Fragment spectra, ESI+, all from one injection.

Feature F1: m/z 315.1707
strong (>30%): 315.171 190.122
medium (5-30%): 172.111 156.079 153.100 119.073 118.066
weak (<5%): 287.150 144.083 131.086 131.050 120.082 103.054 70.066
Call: Likely formula C18H22N2O3 ([M+H]+, ion C18H23N2O3+). (p = 0.80). tR 15.1 min.
Peak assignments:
103.054 = C8H7+
118.066 = C8H8N+
119.073 = C8H9N+•
120.082 = C8H10N+
131.086 = C10H11+
190.122 = C12H16NO+
315.171 = C18H23N2O3+ precursor

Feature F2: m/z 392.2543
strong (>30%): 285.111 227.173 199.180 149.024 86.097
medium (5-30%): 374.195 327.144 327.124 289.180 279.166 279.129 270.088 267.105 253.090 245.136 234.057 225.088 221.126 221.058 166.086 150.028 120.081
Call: Fragments with one fitting formula: 120.081 C8H10N+, 86.097 C5H12N+. Possible markers: 120.081 (phenylalanine immonium), 86.097 (leucine or isoleucine immonium). tR 15.1 min.

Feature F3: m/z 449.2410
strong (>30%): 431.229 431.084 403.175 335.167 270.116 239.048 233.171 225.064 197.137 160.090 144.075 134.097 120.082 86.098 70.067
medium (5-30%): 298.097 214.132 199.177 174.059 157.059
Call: Fragments with one fitting formula: 134.097 C9H12N+, 120.082 C8H10N+, 86.098 C5H12N+. Possible markers: 120.082 (phenylalanine immonium), 86.098 (leucine or isoleucine immonium). tR 15.1 min.

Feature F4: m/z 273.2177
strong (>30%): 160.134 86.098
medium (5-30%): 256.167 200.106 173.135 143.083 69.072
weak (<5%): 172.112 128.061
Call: Fragments with one fitting formula: 160.134 C8H18NO2+, 86.098 C5H12N+. Possible markers: 86.098 (leucine or isoleucine immonium). Candidate ion formulas, none certain: C14H29N2O3+ 0.30. tR 15.1 min.

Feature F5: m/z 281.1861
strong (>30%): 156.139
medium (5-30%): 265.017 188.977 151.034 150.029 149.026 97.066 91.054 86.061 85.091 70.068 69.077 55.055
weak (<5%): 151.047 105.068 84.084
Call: Likely formula C15H24N2O3 ([M+H]+, ion C15H25N2O3+). (p = 0.80). tR 15.1 min.
Peak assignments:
55.055 = C4H7+
91.054 = C7H7+
97.066 = C6H9O+
156.139 = C9H18NO+

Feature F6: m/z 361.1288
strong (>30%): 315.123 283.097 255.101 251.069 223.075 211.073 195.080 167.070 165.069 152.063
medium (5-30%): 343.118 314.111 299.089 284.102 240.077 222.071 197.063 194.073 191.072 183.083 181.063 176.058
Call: [M+H]+ of C19H20O7; a weak lead is COc1cc(C2Oc3c(OC)cc(C=O)cc3C2CO)cc(OC)c1O or something close to it. (p = 0.51). tR 15.1 min.
Peak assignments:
152.063 = C12H8+•
165.069 = C13H9+
167.070 = C9H11O3+
191.072 = C11H11O3+
194.073 = C14H10O+•
195.080 = C14H11O+
223.075 = C15H11O2+
240.077 = C15H12O3+•
251.069 = C16H11O3+
255.101 = C16H15O3+
283.097 = C17H15O4+ (loss of C2H6O3)
315.123 = C18H19O5+ (loss of CH2O2)
343.118 = C19H19O6+ (loss of H2O)
Chance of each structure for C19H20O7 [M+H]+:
COc1cc(C2Oc3c(OC)cc(C=O)cc3C2CO)cc(OC)c1O, p=0.11
other, p=0.89

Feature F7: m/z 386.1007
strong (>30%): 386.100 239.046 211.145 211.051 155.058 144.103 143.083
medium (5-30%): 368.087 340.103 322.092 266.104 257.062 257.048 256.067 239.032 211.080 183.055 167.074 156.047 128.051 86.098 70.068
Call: Candidate ion formulas, none certain: C15H20N3O7S+ 0.62. If right, neutral C15H19N3O7S, [M+H]+. Under C15H20N3O7S+: main product ions: 322.092 C15H16NO7+, 266.104 C13H16NO5+, 257.048 C11H13O5S+, 239.046 C13H7N2O3+, 239.032 C9H7N2O6+, 211.080 C11H15O2S+, 211.051 C12H7N2O2+, 183.055 C11H7N2O+, 167.074 C6H15O3S+, 156.047 C7H10NOS+, 144.103 C7H14NO2+, 143.083 C6H11N2O2+, 128.051 C9H6N+. tR 15.2 min.

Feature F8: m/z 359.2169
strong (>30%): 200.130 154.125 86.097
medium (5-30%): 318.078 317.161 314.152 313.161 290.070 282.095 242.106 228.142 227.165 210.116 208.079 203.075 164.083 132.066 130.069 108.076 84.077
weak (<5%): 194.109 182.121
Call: Tentative composition C17H31N2O6+. A better scan would help confirm this. tR 15.2 min.

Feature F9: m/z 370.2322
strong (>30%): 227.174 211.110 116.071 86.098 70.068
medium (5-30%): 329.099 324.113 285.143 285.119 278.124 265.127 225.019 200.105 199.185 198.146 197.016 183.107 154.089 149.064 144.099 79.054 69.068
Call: Tentative composition C18H32N3O5+. tR 15.2 min.

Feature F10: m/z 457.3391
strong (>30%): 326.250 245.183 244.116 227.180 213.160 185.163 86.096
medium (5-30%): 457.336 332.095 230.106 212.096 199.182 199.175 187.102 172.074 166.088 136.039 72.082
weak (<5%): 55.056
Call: Likely formula C23H44N4O5 ([M+H]+, ion C23H45N4O5+). (p = 0.94). tR 15.2 min.
Peak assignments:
72.082 = C4H10N+
86.096 = C5H12N+
136.039 = C7H6NO2+
213.160 = C11H21N2O2+
227.180 = C17H23+
230.106 = C13H14N2O2+•
244.116 = C9H16N4O4+•
326.250 = C22H32NO+
457.336 = C23H45N4O5+ precursor

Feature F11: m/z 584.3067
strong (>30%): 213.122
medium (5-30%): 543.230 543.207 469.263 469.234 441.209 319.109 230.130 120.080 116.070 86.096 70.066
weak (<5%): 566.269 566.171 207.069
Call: Fragments with one fitting formula: 116.070 C5H10NO2+, 86.096 C5H12N+, 70.066 C4H8N+. Possible markers: 70.066 (proline immonium). tR 15.2 min.

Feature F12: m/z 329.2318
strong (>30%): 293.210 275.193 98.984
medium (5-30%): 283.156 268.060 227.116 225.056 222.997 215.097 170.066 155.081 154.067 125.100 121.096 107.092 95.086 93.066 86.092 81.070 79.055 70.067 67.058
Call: Fragments with one fitting formula: 121.096 C4H13N2O2+, 95.086 C7H11+, 81.070 C6H9+, 79.055 C6H7+. tR 15.3 min.

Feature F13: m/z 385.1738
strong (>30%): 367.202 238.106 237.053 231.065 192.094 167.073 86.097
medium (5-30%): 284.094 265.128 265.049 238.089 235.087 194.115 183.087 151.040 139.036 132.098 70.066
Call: Fragments with one fitting formula: 86.097 C5H12N+, 70.066 C4H8N+. Possible markers: 86.097 (leucine or isoleucine immonium), 70.066 (proline immonium). tR 15.3 min.

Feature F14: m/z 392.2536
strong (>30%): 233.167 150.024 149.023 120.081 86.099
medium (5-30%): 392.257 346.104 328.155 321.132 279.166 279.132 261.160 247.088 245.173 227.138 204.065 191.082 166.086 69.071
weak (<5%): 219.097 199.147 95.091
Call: Likely formula C21H33N3O4 ([M+H]+, ion C21H34N3O4+). tR 15.3 min.

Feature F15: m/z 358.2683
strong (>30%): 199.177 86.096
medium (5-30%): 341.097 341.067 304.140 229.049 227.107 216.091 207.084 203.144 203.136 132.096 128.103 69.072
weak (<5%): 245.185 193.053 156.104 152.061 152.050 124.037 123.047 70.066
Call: Tentative composition C18H36N3O4+. tR 15.3 min.

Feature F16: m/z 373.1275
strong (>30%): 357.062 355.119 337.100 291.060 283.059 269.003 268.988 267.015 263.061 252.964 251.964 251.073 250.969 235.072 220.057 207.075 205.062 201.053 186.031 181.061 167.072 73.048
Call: Tentative composition C20H21O7+. Much of the strong signal is not assigned to this ion. tR 15.4 min.

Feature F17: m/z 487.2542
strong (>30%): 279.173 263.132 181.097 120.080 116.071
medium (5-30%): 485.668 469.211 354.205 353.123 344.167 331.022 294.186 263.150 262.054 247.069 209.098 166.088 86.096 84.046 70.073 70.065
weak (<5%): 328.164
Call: Likely formula C25H34N4O6 ([M+H]+, ion C25H35N4O6+). Class: Polypeptides. A better scan would help confirm this. (p = 0.87). tR 15.4 min.
Peak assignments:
70.065 = C4H8N+
86.096 = C5H12N+
116.071 = C5H10NO2+
120.080 = C8H10N+
181.097 = C9H13N2O2+
209.098 = C15H13O+
247.069 = C7H11N4O6+
263.132 = C18H17NO+•
294.186 = C20H24NO+
344.167 = C23H22NO2+
Chance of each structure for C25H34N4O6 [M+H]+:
CCC(C)C(NC(=O)C1CCC(=O)N1)C(=O)NC(Cc1ccccc1)C(=O)N1CCCC1C(=O)O (in silico), p=0.12
other, p=0.88

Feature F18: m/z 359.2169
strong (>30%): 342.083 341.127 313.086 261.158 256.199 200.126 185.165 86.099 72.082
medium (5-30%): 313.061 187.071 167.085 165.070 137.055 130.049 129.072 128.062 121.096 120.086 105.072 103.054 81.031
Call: Fragments with one fitting formula: 103.054 C8H7+, 72.082 C4H10N+. tR 15.5 min.

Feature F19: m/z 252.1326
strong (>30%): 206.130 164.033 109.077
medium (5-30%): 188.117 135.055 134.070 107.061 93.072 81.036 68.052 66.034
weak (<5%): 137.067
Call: Mass differences fit CH2O2 + H2O to 188.117. Candidate ion formulas, none certain: C12H18N3O3+ 0.58. If right, neutral C12H17N3O3, [M+H]+. Under C12H18N3O3+: fragments: 206.130 C11H16N3O+, 164.033 C8H6NO3+, 135.055 C7H7N2O+, 109.077 C6H9N2+, 107.061 C6H7N2+, 66.034 C4H4N+. tR 15.5 min.

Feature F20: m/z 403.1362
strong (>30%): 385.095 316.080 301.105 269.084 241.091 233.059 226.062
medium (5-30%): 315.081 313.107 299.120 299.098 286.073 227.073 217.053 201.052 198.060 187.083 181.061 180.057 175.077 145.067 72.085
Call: Tentative composition C21H23O8+. A better scan would help confirm this. Much of the strong signal is not assigned to this ion. tR 15.5 min.

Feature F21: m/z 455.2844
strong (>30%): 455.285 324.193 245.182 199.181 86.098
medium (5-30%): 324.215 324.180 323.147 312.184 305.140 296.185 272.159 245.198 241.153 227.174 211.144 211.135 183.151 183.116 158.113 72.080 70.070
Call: Fragments with one fitting formula: 86.098 C5H12N+, 72.080 C4H10N+. Possible markers: 86.098 (leucine or isoleucine immonium). tR 15.5 min.

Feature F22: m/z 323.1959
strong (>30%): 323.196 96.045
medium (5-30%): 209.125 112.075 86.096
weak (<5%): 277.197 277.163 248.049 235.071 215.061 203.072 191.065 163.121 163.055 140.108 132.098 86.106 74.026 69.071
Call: Tentative composition C17H27N2O4+. Another ion of the same compound would help confirm this. (p = 0.82). tR 15.5 min.
Peak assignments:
86.096 = C5H12N+
96.045 = C5H6NO+
112.075 = C6H10NO+
140.108 = C8H14NO+
163.055 = C13H7+
323.196 = C17H27N2O4+ precursor

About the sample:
Source given for the study: vinegar
Instrument: Agilent 5977B,  TripleTOF5600
Sample: material: commercial vinegar
Data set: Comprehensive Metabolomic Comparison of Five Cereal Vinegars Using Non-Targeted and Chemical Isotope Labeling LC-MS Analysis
Tags: GC-MS, LC-MS
Repository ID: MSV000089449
